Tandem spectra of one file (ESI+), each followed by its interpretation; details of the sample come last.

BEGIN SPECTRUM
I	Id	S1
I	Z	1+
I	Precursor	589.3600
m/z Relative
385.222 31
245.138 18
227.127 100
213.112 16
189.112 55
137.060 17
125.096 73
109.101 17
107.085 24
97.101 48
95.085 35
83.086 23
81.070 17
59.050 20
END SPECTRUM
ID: Ion formula probably C30H53O11+. Another ion of the same compound would help confirm this. Estimated probability 0.79. tR 4.9 min.
Peak assignments: 385.222: C20H33O7+; 245.138: C12H21O5+; 227.127: C12H19O4+; 213.112: C11H17O4+; 189.112: C9H17O4+; 137.060: C8H9O2+; 109.101: C8H13+; 107.085: C8H11+; 97.101: C7H13+; 95.085: C7H11+; 83.086: C6H11+; 81.070: C6H9+; 59.050: C3H7O+

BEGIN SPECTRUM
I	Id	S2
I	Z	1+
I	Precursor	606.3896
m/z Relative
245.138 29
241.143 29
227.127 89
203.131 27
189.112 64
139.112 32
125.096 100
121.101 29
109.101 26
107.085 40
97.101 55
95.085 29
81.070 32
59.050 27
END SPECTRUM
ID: Ion formula probably C30H56NO11+. Estimated probability 0.88. tR 4.9 min.
Peak assignments: 245.138: C12H21O5+; 241.143: C13H21O4+; 227.127: C12H19O4+; 189.112: C9H17O4+; 139.112: C9H15O+; 121.101: C9H13+; 109.101: C8H13+; 107.085: C8H11+; 97.101: C7H13+; 95.085: C7H11+; 81.070: C6H9+; 59.050: C3H7O+

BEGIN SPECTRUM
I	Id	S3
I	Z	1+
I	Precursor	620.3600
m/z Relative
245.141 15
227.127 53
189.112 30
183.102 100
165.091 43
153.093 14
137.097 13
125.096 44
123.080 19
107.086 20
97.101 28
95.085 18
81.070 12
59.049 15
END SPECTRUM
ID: Ion formula probably C30H54NO12+. tR 4.9 min.
Peak assignments: 227.127: C12H19O4+; 189.112: C9H17O4+; 183.102: C10H15O3+; 165.091: C10H13O2+; 137.097: C9H13O+; 107.086: C8H11+; 97.101: C7H13+; 95.085: C7H11+; 81.070: C6H9+; 59.049: C3H7O+

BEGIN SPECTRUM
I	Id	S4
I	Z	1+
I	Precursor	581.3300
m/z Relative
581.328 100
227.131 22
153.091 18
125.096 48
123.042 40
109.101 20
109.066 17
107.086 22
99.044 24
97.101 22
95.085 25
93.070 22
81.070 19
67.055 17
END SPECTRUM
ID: Small ions: 97.101 C7H13+, 81.070 C6H9+, 67.055 C5H7+. tR 4.9 min.

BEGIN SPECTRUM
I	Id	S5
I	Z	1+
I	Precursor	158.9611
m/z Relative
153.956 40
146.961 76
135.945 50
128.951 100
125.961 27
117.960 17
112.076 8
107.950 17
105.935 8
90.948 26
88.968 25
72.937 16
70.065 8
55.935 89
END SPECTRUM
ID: Reads as inorganic or metal-containing ion. Estimated probability 0.80. tR 4.9 min.

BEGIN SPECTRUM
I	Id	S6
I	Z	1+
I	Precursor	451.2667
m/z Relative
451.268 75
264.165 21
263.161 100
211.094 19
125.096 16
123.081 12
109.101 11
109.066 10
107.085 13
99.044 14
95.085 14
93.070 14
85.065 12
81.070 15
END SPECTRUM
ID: Small ions: 109.101 C8H13+, 93.070 C7H9+. tR 4.9 min.

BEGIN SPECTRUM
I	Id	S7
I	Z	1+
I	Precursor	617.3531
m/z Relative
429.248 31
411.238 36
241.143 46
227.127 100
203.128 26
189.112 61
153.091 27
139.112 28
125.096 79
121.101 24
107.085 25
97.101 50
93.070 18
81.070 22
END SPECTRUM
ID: Small ions: 97.101 C7H13+. Ranked ion formulas (unconfirmed): C31H53O12+ (score 0.11, explains 96%). tR 4.9 min.

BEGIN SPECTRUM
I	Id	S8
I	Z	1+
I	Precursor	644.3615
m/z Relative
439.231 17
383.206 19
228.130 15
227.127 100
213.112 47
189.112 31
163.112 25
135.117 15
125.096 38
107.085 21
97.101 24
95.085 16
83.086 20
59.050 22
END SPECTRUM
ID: Small ions: 97.101 C7H13+, 83.086 C6H11+, 59.050 C3H7O+. Ranked ion formulas (unconfirmed): C32H54NO12+ (score 0.13, explains 96%). tR 4.9 min.

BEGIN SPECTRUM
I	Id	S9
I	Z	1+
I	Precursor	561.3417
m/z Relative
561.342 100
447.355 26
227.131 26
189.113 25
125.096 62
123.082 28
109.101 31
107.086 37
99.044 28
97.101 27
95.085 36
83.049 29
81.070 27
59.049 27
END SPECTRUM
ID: Small ions: 97.101 C7H13+, 59.049 C3H7O+. tR 4.9 min.

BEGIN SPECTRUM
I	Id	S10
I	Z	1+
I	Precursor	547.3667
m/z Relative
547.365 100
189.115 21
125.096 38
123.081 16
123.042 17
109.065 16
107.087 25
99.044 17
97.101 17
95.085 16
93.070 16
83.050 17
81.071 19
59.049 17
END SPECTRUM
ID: Ion formula probably C22H47N10O6+. The call may need more than this one scan. Estimated probability 0.51. tR 4.9 min.
Ranked candidates for C11H23N5O3 [2M+H]+: Valylarginine, CC(C)C(N)C(=O)NC(CCCNC(=N)N)C(=O)O (0.17); something else (0.83)
Peak assignments: 547.365: C22H47N10O6+ precursor; 109.065: C7H9O+; 107.087: C8H11+; 99.044: C5H7O2+; 97.101: C7H13+; 95.085: C7H11+; 93.070: C7H9+; 83.050: C5H7O+; 81.071: C6H9+; 59.049: C3H7O+

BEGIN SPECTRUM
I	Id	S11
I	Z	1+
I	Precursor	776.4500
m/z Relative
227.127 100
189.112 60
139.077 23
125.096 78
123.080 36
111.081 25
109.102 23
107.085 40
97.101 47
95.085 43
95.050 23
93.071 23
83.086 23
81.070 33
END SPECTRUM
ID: Small ions: 109.102 C8H13+, 97.101 C7H13+, 93.071 C7H9+, 83.086 C6H11+. tR 4.9 min.

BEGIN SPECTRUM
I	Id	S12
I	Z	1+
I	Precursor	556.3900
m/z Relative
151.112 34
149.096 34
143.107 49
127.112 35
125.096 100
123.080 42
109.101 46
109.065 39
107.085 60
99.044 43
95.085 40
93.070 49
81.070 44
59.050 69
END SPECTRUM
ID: Small ions: 59.050 C3H7O+. tR 4.9 min.

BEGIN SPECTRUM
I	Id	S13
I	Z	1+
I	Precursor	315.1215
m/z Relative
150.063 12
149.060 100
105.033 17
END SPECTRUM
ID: [M+H]+ of C18H18O5, probably Diethylene glycol dibenzoate, O=C(OCCOCCOC(=O)c1ccccc1)c1ccccc1. Estimated probability 0.84. tR 4.9 min.
Ranked candidates for C18H18O5 [M+H]+: Diethylene glycol dibenzoate, O=C(OCCOCCOC(=O)c1ccccc1)c1ccccc1 (0.84); something else (0.16)
Peak assignments: 149.060: C9H9O2+ (piece *CCOC(=O)c1ccccc1); 105.033: C7H5O+ benzoyl

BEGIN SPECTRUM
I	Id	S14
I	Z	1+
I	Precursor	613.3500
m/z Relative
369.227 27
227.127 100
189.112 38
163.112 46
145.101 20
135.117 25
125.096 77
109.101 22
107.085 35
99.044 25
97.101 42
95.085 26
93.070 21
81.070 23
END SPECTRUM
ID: Ion formula probably C32H53O11+. Another ion of the same compound would help confirm this. Estimated probability 0.69. tR 4.9 min.
Peak assignments: 369.227: C20H33O6+; 227.127: C12H19O4+; 189.112: C9H17O4+; 163.112: C11H15O+; 145.101: C11H13+; 135.117: C10H15+; 109.101: C8H13+; 107.085: C8H11+; 99.044: C5H7O2+; 97.101: C7H13+; 95.085: C7H11+; 93.070: C7H9+; 81.070: C6H9+

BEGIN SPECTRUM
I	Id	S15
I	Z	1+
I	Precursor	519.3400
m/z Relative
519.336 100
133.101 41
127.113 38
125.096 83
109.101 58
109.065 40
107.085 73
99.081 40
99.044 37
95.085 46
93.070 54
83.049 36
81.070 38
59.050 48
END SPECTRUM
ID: Small ions: 127.113 C8H15O+, 59.050 C3H7O+. tR 5.0 min.

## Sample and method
Organism or sample type: Homo sapiens
MS platform: Q Exactive
Preparation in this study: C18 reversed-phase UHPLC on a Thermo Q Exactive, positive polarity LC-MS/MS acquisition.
Method: C18 RP-UHPLC, positive mode, Q Exactive
Material: feces
Data set: ONR HumanStudy
Keywords: Sleep
